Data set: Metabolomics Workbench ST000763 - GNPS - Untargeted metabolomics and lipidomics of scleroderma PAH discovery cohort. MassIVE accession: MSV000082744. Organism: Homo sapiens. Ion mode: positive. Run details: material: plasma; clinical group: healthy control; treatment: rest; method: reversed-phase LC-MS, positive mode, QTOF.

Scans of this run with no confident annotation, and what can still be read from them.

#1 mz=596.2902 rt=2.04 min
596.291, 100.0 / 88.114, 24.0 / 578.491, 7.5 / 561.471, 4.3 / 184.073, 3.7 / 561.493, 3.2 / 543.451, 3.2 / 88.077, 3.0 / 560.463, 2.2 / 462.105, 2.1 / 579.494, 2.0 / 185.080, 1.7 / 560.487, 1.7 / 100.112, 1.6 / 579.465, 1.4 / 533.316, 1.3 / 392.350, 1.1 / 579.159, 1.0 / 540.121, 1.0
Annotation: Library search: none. No confident formula. Fragments with one fitting formula: 100.112 C6H14N+, 88.077 C4H10NO+.

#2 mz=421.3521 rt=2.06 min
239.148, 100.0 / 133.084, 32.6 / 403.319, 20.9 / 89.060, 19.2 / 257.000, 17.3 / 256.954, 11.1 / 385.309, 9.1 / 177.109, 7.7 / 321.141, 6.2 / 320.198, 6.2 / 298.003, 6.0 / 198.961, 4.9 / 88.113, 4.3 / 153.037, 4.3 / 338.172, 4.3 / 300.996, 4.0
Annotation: Tentative composition C23H49O6+. Likely class: Organooxygen compounds. (p = 0.70).
Ranked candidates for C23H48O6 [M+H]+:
0.46 2-[2-[2-[2-(2-tridecoxyethoxy)ethoxy]ethoxy]ethoxy]ethanol, CCCCCCCCCCCCCOCCOCCOCCOCCOCCO
0.54 other
Fragment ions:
239.148: C10H23O6+

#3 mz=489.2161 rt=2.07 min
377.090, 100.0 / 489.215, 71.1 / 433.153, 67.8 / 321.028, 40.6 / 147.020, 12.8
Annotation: Tentative composition C23H39O7P2+. This ion alone may not settle the call. (p = 0.78).
Fragment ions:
489.215: precursor
433.153: C19H31O7P2+
377.090: C15H23O7P2+
321.028: C11H15O7P2+
147.020: C5H8O3P+

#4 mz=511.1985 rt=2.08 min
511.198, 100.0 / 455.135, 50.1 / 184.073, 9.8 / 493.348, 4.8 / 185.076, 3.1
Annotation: C23H38NaO7P2+; most likely C23H38O7P2 as [M+Na]+. No structure assigned. This ion alone may not settle the call. (p = 0.75).
Fragment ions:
511.198: precursor
455.135: C19H30NaO7P2+
184.073: C9H12O4+•

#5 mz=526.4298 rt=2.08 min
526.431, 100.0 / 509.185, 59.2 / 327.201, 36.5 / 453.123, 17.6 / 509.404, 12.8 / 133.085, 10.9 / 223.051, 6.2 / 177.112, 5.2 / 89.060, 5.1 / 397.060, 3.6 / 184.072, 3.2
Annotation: C27H60NO8+; most likely C27H56O8 as [M+NH4]+. No structure assigned.

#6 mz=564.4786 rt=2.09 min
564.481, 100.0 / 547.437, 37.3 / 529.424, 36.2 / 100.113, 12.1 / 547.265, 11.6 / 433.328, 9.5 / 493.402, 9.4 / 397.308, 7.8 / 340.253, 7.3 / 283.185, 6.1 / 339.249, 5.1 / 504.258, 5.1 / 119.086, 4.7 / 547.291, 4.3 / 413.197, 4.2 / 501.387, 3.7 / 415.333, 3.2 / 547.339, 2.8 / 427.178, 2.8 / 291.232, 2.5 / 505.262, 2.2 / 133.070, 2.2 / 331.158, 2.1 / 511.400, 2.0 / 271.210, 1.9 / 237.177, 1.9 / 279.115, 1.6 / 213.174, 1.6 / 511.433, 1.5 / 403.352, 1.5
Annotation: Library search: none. No confident formula. Fragments with one fitting formula: 119.086 C9H11+, 100.113 C6H14N+.

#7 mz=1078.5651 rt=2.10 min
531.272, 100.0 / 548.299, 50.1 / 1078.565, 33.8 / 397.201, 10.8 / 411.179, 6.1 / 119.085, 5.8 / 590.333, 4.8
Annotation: Tentative composition C66H80NO12+. This ion alone may not settle the call. Some main peaks are unassigned, so the spectrum may be mixed.

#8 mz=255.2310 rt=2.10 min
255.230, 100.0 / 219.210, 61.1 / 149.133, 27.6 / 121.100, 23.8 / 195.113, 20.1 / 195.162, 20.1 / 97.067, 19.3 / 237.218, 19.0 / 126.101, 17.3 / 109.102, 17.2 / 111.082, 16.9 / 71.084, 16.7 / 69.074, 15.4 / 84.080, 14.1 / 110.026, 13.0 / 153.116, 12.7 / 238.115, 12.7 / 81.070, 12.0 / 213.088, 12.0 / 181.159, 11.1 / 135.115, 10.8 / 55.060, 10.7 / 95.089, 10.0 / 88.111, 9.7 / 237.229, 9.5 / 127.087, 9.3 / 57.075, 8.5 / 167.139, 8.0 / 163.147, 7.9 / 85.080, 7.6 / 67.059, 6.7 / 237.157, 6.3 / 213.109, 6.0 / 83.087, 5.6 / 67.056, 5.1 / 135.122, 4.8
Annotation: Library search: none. No confident formula. Mass differences fit 2 H2O to 219.210. Fragments with one fitting formula: 109.102 C8H13+, 81.070 C6H9+.

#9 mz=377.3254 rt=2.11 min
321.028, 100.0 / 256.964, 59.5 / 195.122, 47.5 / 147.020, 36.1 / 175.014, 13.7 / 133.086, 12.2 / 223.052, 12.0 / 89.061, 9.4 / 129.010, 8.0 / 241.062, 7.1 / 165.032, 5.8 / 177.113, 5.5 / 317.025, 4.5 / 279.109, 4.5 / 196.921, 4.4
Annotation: Tentative composition C21H45O5+.

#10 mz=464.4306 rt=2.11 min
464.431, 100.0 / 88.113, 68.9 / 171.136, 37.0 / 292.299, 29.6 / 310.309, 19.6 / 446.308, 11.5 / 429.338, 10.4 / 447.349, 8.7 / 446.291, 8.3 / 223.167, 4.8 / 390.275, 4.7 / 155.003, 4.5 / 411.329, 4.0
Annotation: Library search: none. No confident formula. Fragments with one fitting formula: 88.113 C5H14N+.

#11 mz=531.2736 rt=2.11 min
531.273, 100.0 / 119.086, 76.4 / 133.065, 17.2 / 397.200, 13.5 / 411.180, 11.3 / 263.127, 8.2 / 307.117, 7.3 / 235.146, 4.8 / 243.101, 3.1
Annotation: Tentative composition C33H39O6+. This ion alone may not settle the call. (p = 0.67).
Fragment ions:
531.273: precursor
411.180: C24H27O6+
397.200: C24H29O5+
307.117: C16H19O6+
263.127: C15H19O4+
243.101: C15H15O3+
133.065: C9H9O+
119.086: C9H11+

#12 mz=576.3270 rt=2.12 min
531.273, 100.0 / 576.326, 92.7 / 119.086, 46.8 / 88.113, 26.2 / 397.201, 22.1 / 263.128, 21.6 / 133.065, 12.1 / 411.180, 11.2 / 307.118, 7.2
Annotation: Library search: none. Ranked ion formulas (unconfirmed): C28H51NO9P+, score 0.16; C30H46N3O8+, score 0.10. Mass differences fit C2H7N to 531.273. Fragments with one fitting formula: 119.086 C9H11+, 88.113 C5H14N+.

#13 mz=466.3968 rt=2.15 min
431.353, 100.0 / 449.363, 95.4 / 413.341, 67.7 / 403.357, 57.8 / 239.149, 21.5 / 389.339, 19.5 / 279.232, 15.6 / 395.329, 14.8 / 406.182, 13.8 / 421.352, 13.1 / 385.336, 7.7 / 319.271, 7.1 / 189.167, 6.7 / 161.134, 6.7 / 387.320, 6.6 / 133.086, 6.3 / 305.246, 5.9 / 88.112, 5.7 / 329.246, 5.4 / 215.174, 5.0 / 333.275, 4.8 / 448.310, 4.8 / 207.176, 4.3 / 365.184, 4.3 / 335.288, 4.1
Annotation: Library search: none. No confident formula. Fragments with one fitting formula: 161.134 C12H17+, 88.112 C5H14N+.

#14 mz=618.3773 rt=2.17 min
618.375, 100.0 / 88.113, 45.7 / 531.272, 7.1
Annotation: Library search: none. Ranked ion formulas (unconfirmed): C38H52NO6+, score 0.16. Fragments with one fitting formula: 88.113 C5H14N+.

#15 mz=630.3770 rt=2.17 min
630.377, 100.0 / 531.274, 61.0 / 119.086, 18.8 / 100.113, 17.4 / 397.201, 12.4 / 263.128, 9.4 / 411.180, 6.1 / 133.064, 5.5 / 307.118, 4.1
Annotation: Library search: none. Ranked ion formulas (unconfirmed): C32H57NO9P+, score 0.30; C39H52NO6+, score 0.13. Fragments with one fitting formula: 119.086 C9H11+, 100.113 C6H14N+.

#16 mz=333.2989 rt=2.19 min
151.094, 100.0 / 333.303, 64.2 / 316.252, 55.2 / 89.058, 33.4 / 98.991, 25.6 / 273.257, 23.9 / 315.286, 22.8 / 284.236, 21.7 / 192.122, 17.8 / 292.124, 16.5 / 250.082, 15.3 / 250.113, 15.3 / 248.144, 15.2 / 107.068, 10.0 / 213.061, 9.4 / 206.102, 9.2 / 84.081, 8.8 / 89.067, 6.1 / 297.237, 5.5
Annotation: C19H41O4+; most likely C19H40O4 as [M+H]+. No structure assigned.
